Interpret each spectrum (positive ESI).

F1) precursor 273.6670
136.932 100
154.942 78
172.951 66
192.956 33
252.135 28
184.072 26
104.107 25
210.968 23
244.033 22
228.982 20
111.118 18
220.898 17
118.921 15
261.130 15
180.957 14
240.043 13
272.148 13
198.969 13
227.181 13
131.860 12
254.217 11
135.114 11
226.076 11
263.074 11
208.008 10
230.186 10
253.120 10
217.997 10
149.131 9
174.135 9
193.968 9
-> Likely inorganic or metal-containing ion. Confidence 0.80. Observed at 8.0 min.

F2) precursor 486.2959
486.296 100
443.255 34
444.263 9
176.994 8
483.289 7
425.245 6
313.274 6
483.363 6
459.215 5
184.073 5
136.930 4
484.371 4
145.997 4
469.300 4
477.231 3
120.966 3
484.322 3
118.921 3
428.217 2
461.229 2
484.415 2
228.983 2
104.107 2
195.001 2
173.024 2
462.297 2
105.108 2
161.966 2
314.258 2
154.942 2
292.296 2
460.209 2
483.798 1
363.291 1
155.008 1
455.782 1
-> Peaks explained: 443.255 C21H41NaO6P+, 425.245 C21H39NaO5P+, 313.274 C19H37O3+. A weak lead: LPE O-18:2, C23H46NO6P, [M+Na]+. Confidence 0.58. Observed at 8.1 min.

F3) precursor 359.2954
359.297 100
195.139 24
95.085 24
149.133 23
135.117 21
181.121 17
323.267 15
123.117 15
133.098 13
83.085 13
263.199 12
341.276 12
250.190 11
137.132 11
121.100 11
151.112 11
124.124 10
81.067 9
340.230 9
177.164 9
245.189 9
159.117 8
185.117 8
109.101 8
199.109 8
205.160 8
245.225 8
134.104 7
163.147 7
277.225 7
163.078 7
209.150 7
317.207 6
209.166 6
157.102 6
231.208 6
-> Fragment formulas: 195.139 C12H19O2+, 149.133 C11H17+, 135.117 C10H15+, 95.085 C7H11+. [M+H-H2O]+ of C24H40O3; a weak lead is Lithocholic acid, CC(CCC(=O)O)C1CCC2C3CCC4CC(O)CCC4(C)C3CCC12C or something close to it. Class: Steroids and steroid derivatives. Confidence 0.56. Observed at 8.1 min.
Ranked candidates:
0.11 chol-4-en-24-oic acid, CC(CCC(=O)O)C1CCC2C3CCC4=CCCCC4(C)C3CCC12C as [M+H]+
0.06 Lithocholic acid, CC(CCC(=O)O)C1CCC2C3CCC4CC(O)CCC4(C)C3CCC12C as [M+H-H2O]+
0.04 7alpha-Hydroxy-5beta-cholan-24-oic Acid, CC(CCC(=O)O)C1CCC2C3C(O)CC4CCCCC4(C)C3CCC12C as [M+H-H2O]+
0.04 CC(CCC(=O)O)C1CCC2C3CCC4CCCC(O)C4(C)C3CCC12C as [M+H-H2O]+
0.75 something else

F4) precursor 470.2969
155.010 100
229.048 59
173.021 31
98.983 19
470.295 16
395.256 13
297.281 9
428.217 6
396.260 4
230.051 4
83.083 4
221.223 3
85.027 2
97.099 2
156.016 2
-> Probably LPG O-16:1, C22H45O8P, as [M+H]+. The selected precursor is its M+1 isotope peak. Confidence 0.81. Observed at 8.1 min.

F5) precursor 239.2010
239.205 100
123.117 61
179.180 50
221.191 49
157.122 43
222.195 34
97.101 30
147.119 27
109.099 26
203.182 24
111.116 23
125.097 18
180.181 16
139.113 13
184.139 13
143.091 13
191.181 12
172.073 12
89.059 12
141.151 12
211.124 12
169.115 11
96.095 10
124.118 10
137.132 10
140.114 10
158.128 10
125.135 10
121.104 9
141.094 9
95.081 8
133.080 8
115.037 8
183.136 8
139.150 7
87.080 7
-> Neutral losses: C2H4O2 to 179.180. Tentative formulas, best first: C15H27O2+ (43% of fragment height). Under C15H27O2+: peaks explained: 221.191 C15H25O+, 179.180 C13H23+, 123.117 C9H15+. Observed at 8.2 min.

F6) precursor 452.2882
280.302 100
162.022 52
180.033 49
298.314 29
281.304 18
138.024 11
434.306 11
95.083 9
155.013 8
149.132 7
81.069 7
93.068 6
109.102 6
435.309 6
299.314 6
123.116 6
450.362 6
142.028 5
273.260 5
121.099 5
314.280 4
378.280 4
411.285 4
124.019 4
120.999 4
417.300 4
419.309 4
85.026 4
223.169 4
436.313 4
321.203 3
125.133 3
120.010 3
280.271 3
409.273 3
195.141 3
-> By mass alone: 149.132 C11H17+, 109.102 C8H13+, 81.069 C6H9+. Observed at 8.2 min.

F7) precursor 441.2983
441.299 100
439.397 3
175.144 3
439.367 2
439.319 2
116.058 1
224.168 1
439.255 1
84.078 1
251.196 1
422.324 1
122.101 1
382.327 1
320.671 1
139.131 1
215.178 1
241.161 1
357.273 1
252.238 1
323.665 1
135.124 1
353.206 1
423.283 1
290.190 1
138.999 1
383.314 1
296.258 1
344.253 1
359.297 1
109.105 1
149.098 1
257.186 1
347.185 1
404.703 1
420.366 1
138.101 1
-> Ion formula probably C26H42NaO4+. Another ion of the same compound would help confirm this. Observed at 8.2 min.

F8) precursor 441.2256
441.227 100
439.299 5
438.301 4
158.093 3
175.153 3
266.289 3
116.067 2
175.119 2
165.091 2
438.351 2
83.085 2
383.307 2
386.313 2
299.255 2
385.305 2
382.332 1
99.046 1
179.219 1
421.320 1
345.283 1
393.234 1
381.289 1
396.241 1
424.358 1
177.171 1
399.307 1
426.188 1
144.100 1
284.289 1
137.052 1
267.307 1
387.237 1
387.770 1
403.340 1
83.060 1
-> Ion formula probably C24H34NaO6+. A better scan would help confirm this. Observed at 8.1 min.

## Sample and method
Organism or sample type: Mus musculus
Instrument: maXis
Study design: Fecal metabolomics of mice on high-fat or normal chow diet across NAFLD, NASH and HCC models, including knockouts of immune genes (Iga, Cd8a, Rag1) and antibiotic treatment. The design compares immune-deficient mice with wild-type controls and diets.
Sample metadata: health: obese no IgA; method: reverse phase C18, ESI positive, maXis Impact HD; time: 11 months; genotype: Iga knockout; antibiotics: none; strain: C57Bl/6; treatment: high-fat diet; extract: ethanol-water (9:1); material: feces
Dataset: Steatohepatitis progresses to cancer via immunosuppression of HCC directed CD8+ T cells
